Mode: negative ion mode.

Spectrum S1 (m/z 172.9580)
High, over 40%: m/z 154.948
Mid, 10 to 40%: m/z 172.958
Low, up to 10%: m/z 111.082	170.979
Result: Reads as inorganic or metal-containing ion. Estimated probability 0.80. RT = 29.1 min

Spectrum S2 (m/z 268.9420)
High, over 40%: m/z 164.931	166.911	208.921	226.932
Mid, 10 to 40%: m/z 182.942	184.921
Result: Reads as inorganic or metal-containing ion. Estimated probability 0.80. RT = 29.2 min

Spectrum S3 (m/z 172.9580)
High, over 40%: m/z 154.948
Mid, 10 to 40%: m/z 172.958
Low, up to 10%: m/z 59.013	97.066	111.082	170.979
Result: Reads as inorganic or metal-containing ion. Estimated probability 0.80. RT = 29.0 min

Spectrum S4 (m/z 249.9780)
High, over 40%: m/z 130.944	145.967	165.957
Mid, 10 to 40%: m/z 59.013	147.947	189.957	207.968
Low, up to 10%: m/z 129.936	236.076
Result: Reads as inorganic or metal-containing ion. Estimated probability 0.80. RT = 28.9 min

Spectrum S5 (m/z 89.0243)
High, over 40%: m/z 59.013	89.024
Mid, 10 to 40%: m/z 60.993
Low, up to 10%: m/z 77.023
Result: Best ion formula, uncertain: C3H5O3-. Estimated probability 0.72. RT = 28.7 min.
Assigned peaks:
89.024 precursor
60.993 CHO3- loss of C2H4
59.013 C2H3O2- loss of CH2O

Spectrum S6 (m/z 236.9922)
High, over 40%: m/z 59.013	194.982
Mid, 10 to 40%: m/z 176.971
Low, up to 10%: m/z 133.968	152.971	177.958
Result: Reads as inorganic or metal-containing ion. Estimated probability 0.80. RT = 29.1 min

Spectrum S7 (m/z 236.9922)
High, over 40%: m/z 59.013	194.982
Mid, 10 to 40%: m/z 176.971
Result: Reads as inorganic or metal-containing ion. Estimated probability 0.80. RT = 29.0 min

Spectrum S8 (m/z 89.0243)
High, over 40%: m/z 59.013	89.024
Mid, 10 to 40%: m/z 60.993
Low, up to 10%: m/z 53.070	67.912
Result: Best ion formula, uncertain: C3H5O3-. Estimated probability 0.76. RT = 29.1 min.
Assigned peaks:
89.024 precursor
60.993 CHO3- loss of C2H4
59.013 C2H3O2- loss of CH2O

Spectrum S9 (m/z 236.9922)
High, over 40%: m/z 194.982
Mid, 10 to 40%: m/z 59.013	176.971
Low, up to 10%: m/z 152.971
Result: Reads as inorganic or metal-containing ion. Estimated probability 0.80. RT = 28.8 min

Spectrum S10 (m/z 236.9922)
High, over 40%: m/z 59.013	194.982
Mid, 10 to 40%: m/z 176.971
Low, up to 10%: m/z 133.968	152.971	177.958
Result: Reads as inorganic or metal-containing ion. Estimated probability 0.80. RT = 29.3 min

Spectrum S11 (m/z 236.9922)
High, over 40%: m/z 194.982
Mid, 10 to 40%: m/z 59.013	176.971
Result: Reads as inorganic or metal-containing ion. Estimated probability 0.80. RT = 28.9 min

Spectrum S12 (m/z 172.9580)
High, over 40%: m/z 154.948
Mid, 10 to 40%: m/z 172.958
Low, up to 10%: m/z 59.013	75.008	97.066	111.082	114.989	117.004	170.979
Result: Reads as inorganic or metal-containing ion. Estimated probability 0.80. RT = 28.7 min

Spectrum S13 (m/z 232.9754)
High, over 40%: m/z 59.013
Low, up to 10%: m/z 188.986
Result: Low-mass fragments fit 59.013 C2H3O2-. Candidate ion formulas, none certain: C7H5O7S- (86% of fragment height). RT = 28.8 min

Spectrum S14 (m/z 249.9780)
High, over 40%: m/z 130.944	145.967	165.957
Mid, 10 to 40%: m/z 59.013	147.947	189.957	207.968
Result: Reads as inorganic or metal-containing ion. Estimated probability 0.80. RT = 29.4 min

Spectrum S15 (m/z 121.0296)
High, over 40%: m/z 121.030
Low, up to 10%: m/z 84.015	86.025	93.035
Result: C7H5O2-; most likely C7H6O2 as [M-H]-. No structure assigned. RT = 28.9 min

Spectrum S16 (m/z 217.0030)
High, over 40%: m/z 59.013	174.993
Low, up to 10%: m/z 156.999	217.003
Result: Neutral losses: C2H2O to 174.993. Low-mass fragments fit 59.013 C2H3O2-. Candidate ion formulas, none certain: C4H11O6P2- (84% of fragment height). RT = 29.0 min

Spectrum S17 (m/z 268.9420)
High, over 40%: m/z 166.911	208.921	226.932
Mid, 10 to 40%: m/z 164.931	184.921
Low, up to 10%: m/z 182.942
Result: Reads as inorganic or metal-containing ion. Estimated probability 0.80. RT = 28.9 min

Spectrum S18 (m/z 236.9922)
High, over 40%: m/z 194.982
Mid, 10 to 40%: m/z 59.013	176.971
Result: Reads as inorganic or metal-containing ion. Estimated probability 0.80. RT = 28.6 min

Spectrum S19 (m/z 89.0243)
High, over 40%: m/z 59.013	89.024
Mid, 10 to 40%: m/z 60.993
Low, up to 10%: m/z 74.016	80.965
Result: Best ion formula, uncertain: C3H5O3-. Estimated probability 0.73. RT = 29.2 min.
Possible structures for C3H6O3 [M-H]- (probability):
5% 3-hydroxypropionic acid, O=C(O)CCO
5% oxetane-2,2-diol, OC1(O)CCO1
4% 2-methyloxirane-2,3-diol, CC1(O)OC1O
4% Methoxyacetic acid, COCC(=O)O
3% 2-(hydroxymethyl)oxiran-2-ol, OCC1(O)CO1
79% something else
Assigned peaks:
89.024 precursor
60.993 CHO3- loss of C2H4
59.013 C2H3O2- loss of CH2O

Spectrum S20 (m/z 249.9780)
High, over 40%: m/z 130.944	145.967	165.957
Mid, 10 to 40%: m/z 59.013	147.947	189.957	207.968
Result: Reads as inorganic or metal-containing ion. Estimated probability 0.80. RT = 28.8 min

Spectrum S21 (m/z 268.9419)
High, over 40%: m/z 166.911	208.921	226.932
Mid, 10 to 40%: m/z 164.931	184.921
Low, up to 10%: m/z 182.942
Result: Reads as inorganic or metal-containing ion. Estimated probability 0.80. RT = 28.7 min

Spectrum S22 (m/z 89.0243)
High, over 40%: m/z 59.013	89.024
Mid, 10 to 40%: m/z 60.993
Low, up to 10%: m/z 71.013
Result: C3H5O3-; most likely C3H6O3 as [M-H]-. No structure assigned. Estimated probability 0.89. RT = 29.5 min.
Possible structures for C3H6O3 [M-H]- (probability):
49% 3-hydroxypropionic acid, O=C(O)CCO
14% Dihydroxyacetone, O=C(CO)CO
3% oxetane-2,2-diol, OC1(O)CCO1
34% something else
Assigned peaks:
89.024 precursor
71.013 C3H3O2- loss of H2O
60.993 CHO3- loss of C2H4
59.013 C2H3O2- loss of CH2O

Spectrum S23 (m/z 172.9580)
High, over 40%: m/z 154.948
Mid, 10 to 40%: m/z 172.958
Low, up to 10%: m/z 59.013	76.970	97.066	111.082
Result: Reads as inorganic or metal-containing ion. Estimated probability 0.80. RT = 29.3 min

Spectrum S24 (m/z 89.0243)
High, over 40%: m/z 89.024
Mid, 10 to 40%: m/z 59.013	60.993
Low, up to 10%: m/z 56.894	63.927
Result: C3H5O3-; most likely C3H6O3 as [M-H]-. No structure assigned. A better scan would help confirm this. Estimated probability 0.89. RT = 29.3 min.
Possible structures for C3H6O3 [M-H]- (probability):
26% Methoxyacetic acid, COCC(=O)O
10% 3-hydroxypropionic acid, O=C(O)CCO
9% 2-methyloxirane-2,3-diol, CC1(O)OC1O
55% something else
Assigned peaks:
89.024 precursor
60.993 CHO3- loss of C2H4
59.013 C2H3O2- loss of CH2O

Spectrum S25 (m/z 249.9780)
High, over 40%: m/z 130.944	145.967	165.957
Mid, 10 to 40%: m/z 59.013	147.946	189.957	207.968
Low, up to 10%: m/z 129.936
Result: Reads as inorganic or metal-containing ion. Estimated probability 0.80. RT = 29.1 min

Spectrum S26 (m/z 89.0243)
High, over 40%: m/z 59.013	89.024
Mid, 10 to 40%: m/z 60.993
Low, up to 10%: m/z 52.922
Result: C3H5O3-; most likely C3H6O3 as [M-H]-. No structure assigned. Estimated probability 0.77. RT = 28.8 min.
Possible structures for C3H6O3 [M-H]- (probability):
4% oxetane-2,2-diol, OC1(O)CCO1
4% Methoxyacetic acid, COCC(=O)O
4% 2-methyloxirane-2,3-diol, CC1(O)OC1O
3% Glyceraldehyde, O=CC(O)CO
85% something else
Assigned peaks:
89.024 precursor
60.993 CHO3- loss of C2H4
59.013 C2H3O2- loss of CH2O

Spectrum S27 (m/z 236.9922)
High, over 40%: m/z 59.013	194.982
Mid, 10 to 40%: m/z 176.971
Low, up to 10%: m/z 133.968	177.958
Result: Reads as inorganic or metal-containing ion. Estimated probability 0.80. RT = 29.4 min

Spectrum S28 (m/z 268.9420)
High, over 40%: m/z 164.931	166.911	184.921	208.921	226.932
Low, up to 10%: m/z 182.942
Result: Reads as inorganic or metal-containing ion. Estimated probability 0.80. RT = 28.8 min

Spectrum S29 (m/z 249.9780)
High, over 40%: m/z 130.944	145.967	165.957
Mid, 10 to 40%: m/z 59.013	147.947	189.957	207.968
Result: Reads as inorganic or metal-containing ion. Estimated probability 0.80. RT = 29.3 min

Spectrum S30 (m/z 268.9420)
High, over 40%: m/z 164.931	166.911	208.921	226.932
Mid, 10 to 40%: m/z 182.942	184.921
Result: Reads as inorganic or metal-containing ion. Estimated probability 0.80. RT = 29.4 min

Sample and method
Source: Mus musculus
Acquired on: Thermo Exactive Plus Orbitrap
Preparation in this study: BMDMs stimulated 9 h, harvested in cold saline; three-phase chloroform/methanol/water extraction, aqueous phase dried; HILIC amide column, Q Exactive Orbitrap, positive and negative mode, data-dependent MS2.
Time: 9 h
Method: HILIC, negative mode
Treatment: medium control (no LPS, complete medium)
Material: bone marrow-derived macrophages
Genotype: wild type
Title: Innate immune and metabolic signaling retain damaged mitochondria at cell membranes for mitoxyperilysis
